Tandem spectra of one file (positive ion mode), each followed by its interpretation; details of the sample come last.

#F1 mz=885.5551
    mz: 547.2374 int: 100 ion: C33H31N4O4+
    mz: 607.2579 int: 93 ion: C35H35N4O6+
    mz: 548.2424 int: 37
    mz: 606.2513 int: 33
    mz: 608.2626 int: 32
    mz: 579.2631 int: 18 ion: C34H35N4O5+
    mz: 549.2480 int: 10
    mz: 609.2679 int: 8
    mz: 580.2687 int: 5
    mz: 857.5651 int: 4 ion: C54H73N4O5+
    mz: 519.2452 int: 3
    mz: 473.1970 int: 3
    mz: 575.2321 int: 2
    mz: 474.2061 int: 2
    mz: 610.2832 int: 2
    mz: 885.5511 int: 2 ion: precursor
    mz: 475.2191 int: 2
    mz: 858.5669 int: 2
    mz: 533.2289 int: 2
Result: Likely formula C55H72N4O6 ([M+H]+, ion C55H73N4O6+). Class: Tetrapyrroles and derivatives. RT = 11.0 min.
Structure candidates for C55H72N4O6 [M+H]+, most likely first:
- C=CC1=C(C)C2=NC1=CC1=NC(=C(CC)C1=CO)C=c1[nH]c3c(c1C)C(=O)C(C(=O)OC)C=3C1=NC(=C2)C(C)C1CCC(=O)OCC=C(C)CCCC(C)CCCC(C)CCCC(C)C 0.30
- C=CC1=C(C)C2=NC1=CC1=NC(=CC3=NC4=C(C5=NC(=C2)C(C)C5CCC(=O)OCC=C(C)CCCC(C)CCCC(C)CCCC(C)C)C(O)(C(=O)OC)C(=O)C4=C3C)C(CC)=C1C 0.07
- C=CC1=C2C=C3N=C(C=c4[nH]c5c(c4C)C(=O)C(C(=O)OC)C=5C4=NC(=CC(=N2)C1=CO)C(C)C4CCC(=O)OCC=C(C)CCCC(C)CCCC(C)CCCC(C)C)C(CC)=C3C 0.04
- other 0.59

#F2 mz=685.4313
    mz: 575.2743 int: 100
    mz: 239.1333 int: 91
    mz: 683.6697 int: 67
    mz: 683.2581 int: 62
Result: The ion is C42H63NaO4P+. This ion alone may not settle the call. RT = 9.5 min

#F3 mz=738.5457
    mz: 738.5518 int: 100 ion: precursor
    mz: 625.5024 int: 5
    mz: 626.5219 int: 3
    mz: 95.0795 int: 3
    mz: 604.5296 int: 2
    mz: 603.5434 int: 2 ion: C39H71O4+
    mz: 314.2997 int: 2
    mz: 485.3178 int: 2 ion: C26H45O8+
    mz: 578.5384 int: 2
    mz: 134.9785 int: 2
    mz: 605.5757 int: 1
    mz: 484.3056 int: 1
    mz: 589.4392 int: 1 ion: C32H61O9+
    mz: 623.5172 int: 1 ion: C34H71O9+
    mz: 734.5435 int: 1
    mz: 735.5299 int: 1
    mz: 512.3289 int: 1
    mz: 624.5006 int: 1
    mz: 629.5391 int: 1 ion: C37H73O7+
Result: Best ion formula, uncertain: C40H77NNaO9+. This ion alone may not settle the call. RT = 8.3 min

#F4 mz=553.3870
    mz: 313.1798 int: 100 ion: C15H30NaO3S+
    mz: 553.3845 int: 22
    mz: 314.1833 int: 13
    mz: 315.1783 int: 10
    mz: 124.0906 int: 4
    mz: 125.0868 int: 4
    mz: 550.6273 int: 4
    mz: 263.1982 int: 3
    mz: 417.9600 int: 3
Result: Likely formula C30H58O5S ([M+Na]+, ion C30H58NaO5S+). RT = 8.6 min.
Structure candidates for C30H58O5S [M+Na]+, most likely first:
- Didodecyl 3,3'-sulphinylbispropionate, CCCCCCCCCCCCOC(=O)CC[S+]([O-])CCC(=O)OCCCCCCCCCCCC 0.37
- other 0.63

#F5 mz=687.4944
    mz: 575.5041 int: 100
    mz: 576.5050 int: 45
    mz: 577.5050 int: 19
    mz: 95.0873 int: 19 ion: C7H11+
    mz: 687.4847 int: 17
    mz: 263.2367 int: 17 ion: C18H31O+
    mz: 313.2781 int: 17 ion: C19H37O3+
    mz: 337.2783 int: 14 ion: C21H37O3+
    mz: 239.2341 int: 13
    mz: 461.2845 int: 13
    mz: 109.1043 int: 12
    mz: 121.1051 int: 12
    mz: 277.1832 int: 11 ion: C17H25O3+
    mz: 105.0692 int: 10 ion: C8H9+
    mz: 349.2018 int: 9 ion: C20H29O5+
    mz: 395.4644 int: 8 ion: C28H59+
    mz: 670.2567 int: 8
    mz: 363.1736 int: 8
    mz: 378.2010 int: 8
    mz: 107.0782 int: 7
    mz: 179.1326 int: 6
    mz: 133.0726 int: 5
    mz: 339.2610 int: 5
    mz: 160.0786 int: 5
    mz: 169.0356 int: 5
    mz: 347.2346 int: 5
    mz: 405.2036 int: 5 ion: C19H34O7P+
Result: [M+H]+ of C38H71O8P; a weak lead is CCCCCC=CCC=CCCCCCCCC(=O)OC(COC(=O)CCCCCCCCCCCCCCC)COP(=O)(O)OC or something close to it. RT = 8.4 min.
Structure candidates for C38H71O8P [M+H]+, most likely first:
- CCCCCC=CCC=CCCCCCCCC(=O)OC(COC(=O)CCCCCCCCCCCCCCC)COP(=O)(O)OC 0.58
- CCCCCC=CCC=CCCCCCCCC(=O)OCC(COP(=O)(O)OC)OC(=O)CCCCCCCCCCCCCCC (in silico) 0.04
- other 0.38

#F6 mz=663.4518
    mz: 495.2664 int: 100 ion: C30H40O4P+
    mz: 551.3273 int: 56 ion: C34H48O4P+
    mz: 439.2027 int: 32 ion: C26H32O4P+
    mz: 496.2683 int: 27
    mz: 440.1994 int: 13
    mz: 607.3914 int: 11 ion: C38H56O4P+
    mz: 383.1441 int: 10 ion: C22H24O4P+
    mz: 497.2751 int: 9
    mz: 552.3306 int: 9
    mz: 608.3876 int: 7
    mz: 384.1437 int: 6
    mz: 251.0563 int: 6
    mz: 327.0798 int: 4
    mz: 609.3793 int: 3
    mz: 553.3282 int: 3
    mz: 328.1066 int: 3
    mz: 385.1849 int: 3
    mz: 661.4631 int: 2
Result: [M+H]+ of C42H63O4P, probably Tris(2,4-di-tert-butylphenyl)phosphate, CC(C)(C)c1ccc(OP(=O)(Oc2ccc(C(C)(C)C)cc2C(C)(C)C)Oc2ccc(C(C)(C)C)cc2C(C)(C)C)c(C(C)(C)C)c1. RT = 9.4 min.
Structure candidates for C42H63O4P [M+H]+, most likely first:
- Tris(2,4-di-tert-butylphenyl)phosphate, CC(C)(C)c1ccc(OP(=O)(Oc2ccc(C(C)(C)C)cc2C(C)(C)C)Oc2ccc(C(C)(C)C)cc2C(C)(C)C)c(C(C)(C)C)c1 0.84
- other 0.16

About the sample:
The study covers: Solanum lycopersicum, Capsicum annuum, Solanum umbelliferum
Mass spectrometer: micrOTOF-Q II
Study design: Untargeted LC-MS/MS metabolomics of dissected aerial tissues of nightshade plants (tomato, pepper, bluewitch nightshade) to map metabolite distribution across plant parts for 3D ion maps. Tissue types such as leaf, stem, flower and fruit are compared.
This injection: extract: ethyl acetate:methanol:water 2:2:1; material: stem
Study: 3D Nightshades MTQ
Accession: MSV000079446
